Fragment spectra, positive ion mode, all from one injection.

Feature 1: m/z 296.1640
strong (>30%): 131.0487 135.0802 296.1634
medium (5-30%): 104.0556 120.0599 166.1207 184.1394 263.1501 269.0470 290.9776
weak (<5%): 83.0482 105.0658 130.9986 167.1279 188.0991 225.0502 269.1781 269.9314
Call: Tentatively Herclavine, COc1ccc(CCN(C)C(=O)C=Cc2ccccc2)cc1 (C19H21NO2, [M+H]+). A better scan would help confirm this. Confidence 0.50. It comes off at 345 s.
Fragment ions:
- m/z 296.1634 precursor
- m/z 166.1207 C10H16NO+
- m/z 135.0802 C9H11O+
- m/z 131.0487 C9H7O+
- m/z 83.0482 C5H7O+
Possible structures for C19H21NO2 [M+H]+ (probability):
- Herclavine, COc1ccc(CCN(C)C(=O)C=Cc2ccccc2)cc1: 50%
- CC(NC(=O)C=Cc1ccccc1)=C1C(=O)CC2C1C2(C)C: 5%
- none of these: 45%

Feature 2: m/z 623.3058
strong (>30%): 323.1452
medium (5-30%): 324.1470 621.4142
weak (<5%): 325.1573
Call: Best ion formula, uncertain: C30H48NaO12+. Confidence 0.52. It comes off at 348 s.

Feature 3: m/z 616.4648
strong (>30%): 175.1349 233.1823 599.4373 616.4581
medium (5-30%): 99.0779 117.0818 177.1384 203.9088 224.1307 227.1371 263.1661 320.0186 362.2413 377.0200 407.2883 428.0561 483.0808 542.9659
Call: Best ion formula, uncertain: C30H66NO11+. A better scan would help confirm this. Much of the strong signal is not assigned to this ion. It comes off at 350 s.

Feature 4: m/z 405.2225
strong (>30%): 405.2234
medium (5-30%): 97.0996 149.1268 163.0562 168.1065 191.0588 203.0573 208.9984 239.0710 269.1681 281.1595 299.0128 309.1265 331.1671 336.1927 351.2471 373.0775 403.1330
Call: By mass alone: 149.1268 C6H17N2O2+, 97.0996 C7H13+. No formula scored well. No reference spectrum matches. It comes off at 351 s.

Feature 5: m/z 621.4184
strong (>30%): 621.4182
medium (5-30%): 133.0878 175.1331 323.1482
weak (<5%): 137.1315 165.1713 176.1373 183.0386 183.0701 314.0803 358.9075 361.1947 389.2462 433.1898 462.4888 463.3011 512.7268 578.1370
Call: Best ion formula, uncertain: C30H62NaO11+. Another ion of the same compound would help confirm this. It comes off at 353 s.

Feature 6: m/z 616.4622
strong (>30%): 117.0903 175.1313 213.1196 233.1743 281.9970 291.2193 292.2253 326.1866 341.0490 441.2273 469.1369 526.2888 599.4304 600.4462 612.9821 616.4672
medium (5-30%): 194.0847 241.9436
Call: Best ion formula, uncertain: C30H66NO11+. A better scan would help confirm this. Much of the strong signal is not assigned to this ion. It comes off at 353 s.

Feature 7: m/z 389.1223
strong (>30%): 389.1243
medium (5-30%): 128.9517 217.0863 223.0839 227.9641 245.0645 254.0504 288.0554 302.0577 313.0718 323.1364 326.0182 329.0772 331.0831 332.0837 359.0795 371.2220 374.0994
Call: Best ion formula, uncertain: C20H21O8+. It comes off at 355 s.

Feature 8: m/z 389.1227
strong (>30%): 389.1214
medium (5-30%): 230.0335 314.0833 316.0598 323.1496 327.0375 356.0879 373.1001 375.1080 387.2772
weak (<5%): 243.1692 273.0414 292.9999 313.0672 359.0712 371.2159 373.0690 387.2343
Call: Best ion formula, uncertain: C20H21O8+. A better scan would help confirm this. It comes off at 356 s.

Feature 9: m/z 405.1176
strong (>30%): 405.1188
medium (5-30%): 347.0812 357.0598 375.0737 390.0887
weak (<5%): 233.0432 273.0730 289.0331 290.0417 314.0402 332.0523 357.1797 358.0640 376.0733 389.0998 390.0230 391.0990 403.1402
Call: C20H21O9+; most likely C20H20O9 as [M+H]+. No structure assigned. It comes off at 358 s.

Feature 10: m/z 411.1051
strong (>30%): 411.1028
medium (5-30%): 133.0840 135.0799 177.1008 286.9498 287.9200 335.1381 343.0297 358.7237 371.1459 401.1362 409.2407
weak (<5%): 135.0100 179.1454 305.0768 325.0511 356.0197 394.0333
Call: Best ion formula, uncertain: C20H20NaO8+. A better scan would help confirm this. It comes off at 364 s.

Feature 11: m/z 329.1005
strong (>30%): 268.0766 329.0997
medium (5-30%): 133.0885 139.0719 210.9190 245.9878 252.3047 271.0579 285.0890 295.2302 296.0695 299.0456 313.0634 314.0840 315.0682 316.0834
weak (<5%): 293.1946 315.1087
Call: Best ion formula, uncertain: C18H17O6+. It comes off at 368 s.

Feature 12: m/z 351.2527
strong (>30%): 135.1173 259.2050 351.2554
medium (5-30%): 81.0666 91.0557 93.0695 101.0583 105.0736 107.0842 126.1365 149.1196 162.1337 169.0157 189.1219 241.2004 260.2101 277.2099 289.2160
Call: Ion formula C21H35O4+; adduct and structure open. It comes off at 371 s.

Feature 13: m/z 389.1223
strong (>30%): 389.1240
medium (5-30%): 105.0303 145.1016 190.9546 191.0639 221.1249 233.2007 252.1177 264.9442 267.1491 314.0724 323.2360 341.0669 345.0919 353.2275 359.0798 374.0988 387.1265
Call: Best ion formula, uncertain: C20H21O8+. A better scan would help confirm this. It comes off at 374 s.

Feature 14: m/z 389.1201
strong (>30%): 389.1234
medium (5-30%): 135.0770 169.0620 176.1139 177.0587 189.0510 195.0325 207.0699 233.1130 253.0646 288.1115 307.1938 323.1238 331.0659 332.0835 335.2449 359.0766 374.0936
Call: Best ion formula, uncertain: C20H21O8+. A better scan would help confirm this. It comes off at 375 s.

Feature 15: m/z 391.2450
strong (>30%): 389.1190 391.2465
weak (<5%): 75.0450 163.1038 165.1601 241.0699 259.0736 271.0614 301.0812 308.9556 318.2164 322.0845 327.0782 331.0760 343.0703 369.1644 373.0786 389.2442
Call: By mass alone: 75.0450 C3H7O2+. No formula scored well. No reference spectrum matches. It comes off at 376 s.

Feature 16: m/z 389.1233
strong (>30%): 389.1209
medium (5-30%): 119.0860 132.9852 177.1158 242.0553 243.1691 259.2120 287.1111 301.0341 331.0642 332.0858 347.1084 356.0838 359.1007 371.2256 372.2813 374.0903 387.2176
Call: Best ion formula, uncertain: C20H21O8+. A better scan would help confirm this. It comes off at 379 s.

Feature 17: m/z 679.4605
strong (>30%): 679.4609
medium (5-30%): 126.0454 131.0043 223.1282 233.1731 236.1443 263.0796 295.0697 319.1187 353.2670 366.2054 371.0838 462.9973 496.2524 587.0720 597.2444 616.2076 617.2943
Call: Best ion formula, uncertain: C33H68NaO12+. Another ion of the same compound would help confirm this. It comes off at 379 s.

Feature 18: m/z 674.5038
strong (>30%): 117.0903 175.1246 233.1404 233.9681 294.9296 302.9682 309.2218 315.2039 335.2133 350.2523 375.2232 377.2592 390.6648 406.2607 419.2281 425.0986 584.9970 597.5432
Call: Ion formula C33H72NO12+; adduct and structure open. Another ion of the same compound would help confirm this. Much of the strong signal is not assigned to this ion. It comes off at 379 s.

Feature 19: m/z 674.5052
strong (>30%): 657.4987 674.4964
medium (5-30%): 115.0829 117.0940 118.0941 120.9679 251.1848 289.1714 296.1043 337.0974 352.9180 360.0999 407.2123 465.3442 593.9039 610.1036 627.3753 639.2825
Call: Ion formula C33H72NO12+; adduct and structure open. Another ion of the same compound would help confirm this. Much of the strong signal is not assigned to this ion. It comes off at 381 s.

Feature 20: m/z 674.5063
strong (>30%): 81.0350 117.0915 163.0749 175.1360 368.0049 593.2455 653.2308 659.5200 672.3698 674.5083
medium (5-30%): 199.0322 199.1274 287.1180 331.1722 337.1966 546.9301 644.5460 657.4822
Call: Ion formula C33H72NO12+; adduct and structure open. Another ion of the same compound would help confirm this. It comes off at 382 s.

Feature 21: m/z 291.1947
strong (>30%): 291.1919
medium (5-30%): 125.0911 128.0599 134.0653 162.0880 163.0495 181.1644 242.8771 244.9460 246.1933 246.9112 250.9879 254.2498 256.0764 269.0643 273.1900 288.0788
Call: Ion formula C18H27O3+; adduct and structure open. A better scan would help confirm this. It comes off at 387 s.

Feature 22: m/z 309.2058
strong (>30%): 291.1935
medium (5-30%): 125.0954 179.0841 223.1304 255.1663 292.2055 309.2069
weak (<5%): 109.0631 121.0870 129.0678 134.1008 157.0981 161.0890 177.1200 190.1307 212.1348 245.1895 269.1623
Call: Best ion formula, uncertain: C18H29O4+. Confidence 0.67. It comes off at 387 s.
Fragment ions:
- m/z 309.2069 precursor
- m/z 291.1935 C18H27O3+
- m/z 223.1304 C13H19O3+
- m/z 125.0954 C8H13O+
- m/z 121.0870 C5H13O3+

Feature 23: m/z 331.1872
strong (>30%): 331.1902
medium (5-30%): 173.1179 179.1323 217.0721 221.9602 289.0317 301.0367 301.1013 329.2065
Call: Best ion formula, uncertain: C18H28NaO4+. Another ion of the same compound would help confirm this. It comes off at 390 s.

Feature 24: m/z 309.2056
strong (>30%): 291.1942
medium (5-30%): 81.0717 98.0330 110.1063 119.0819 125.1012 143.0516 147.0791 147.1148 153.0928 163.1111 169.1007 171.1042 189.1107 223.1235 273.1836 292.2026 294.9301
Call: Best ion formula, uncertain: C18H29O4+. Confidence 0.84. It comes off at 390 s.
Fragment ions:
- m/z 291.1942 C18H27O3+
- m/z 273.1836 C18H25O2+
- m/z 189.1107 C9H17O4+
- m/z 169.1007 C13H13+
- m/z 163.1111 C11H15O+
- m/z 147.1148 C11H15+
- m/z 147.0791 C10H11O+

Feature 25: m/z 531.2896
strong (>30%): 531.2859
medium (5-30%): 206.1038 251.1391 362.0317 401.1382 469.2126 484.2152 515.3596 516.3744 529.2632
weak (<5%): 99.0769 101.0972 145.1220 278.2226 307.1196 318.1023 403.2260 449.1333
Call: By mass alone: 101.0972 C6H13O+. No formula scored well. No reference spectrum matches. It comes off at 393 s.

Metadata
Organism or sample type: Citrus sinensis
MS platform: maXis 4G
Material: leaf
Extract: ethanol (100%)
Title: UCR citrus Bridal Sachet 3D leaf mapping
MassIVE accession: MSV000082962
